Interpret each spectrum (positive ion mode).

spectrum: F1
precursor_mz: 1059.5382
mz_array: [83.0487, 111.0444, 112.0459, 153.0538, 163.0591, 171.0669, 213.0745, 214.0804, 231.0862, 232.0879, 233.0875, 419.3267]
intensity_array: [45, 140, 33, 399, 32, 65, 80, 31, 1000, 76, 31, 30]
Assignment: The ion is C52H83O22+. Likely class: Prenol lipids. This scan alone may not settle the call. Estimated probability 0.97. Eluted at 315 s.
Fragment ions: 83.0487 = C5H7O+ | 111.0444 = C6H7O2+ | 231.0862 = C10H15O6+

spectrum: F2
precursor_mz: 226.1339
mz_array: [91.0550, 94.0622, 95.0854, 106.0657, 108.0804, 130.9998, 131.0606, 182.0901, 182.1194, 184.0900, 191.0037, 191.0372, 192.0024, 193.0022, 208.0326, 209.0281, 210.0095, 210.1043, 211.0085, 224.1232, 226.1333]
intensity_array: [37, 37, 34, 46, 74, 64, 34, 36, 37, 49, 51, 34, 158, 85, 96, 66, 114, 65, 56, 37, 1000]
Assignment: By mass alone: 131.0606 C8H7N2+, 108.0804 C7H10N+, 106.0657 C7H8N+, 95.0854 C7H11+. Eluted at 338 s.

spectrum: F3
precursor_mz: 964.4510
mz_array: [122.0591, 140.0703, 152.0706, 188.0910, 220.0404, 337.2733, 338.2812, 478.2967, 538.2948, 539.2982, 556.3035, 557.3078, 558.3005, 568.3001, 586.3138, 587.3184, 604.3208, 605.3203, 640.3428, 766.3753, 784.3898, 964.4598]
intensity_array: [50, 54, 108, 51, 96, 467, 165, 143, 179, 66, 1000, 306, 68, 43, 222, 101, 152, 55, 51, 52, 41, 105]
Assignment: By mass alone: 152.0706 C8H10NO2+, 140.0703 C7H10NO2+. Eluted at 388 s.

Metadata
Source given for the study: food metagenome
Acquired on: maXis
Preparation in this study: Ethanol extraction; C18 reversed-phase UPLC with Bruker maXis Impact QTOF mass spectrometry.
Material: food
Method: C18 RP-UPLC, Bruker maXis Impact QTOF
Extract: ethanol
Study: ONR - Human Diet - QTOF
Keywords: food
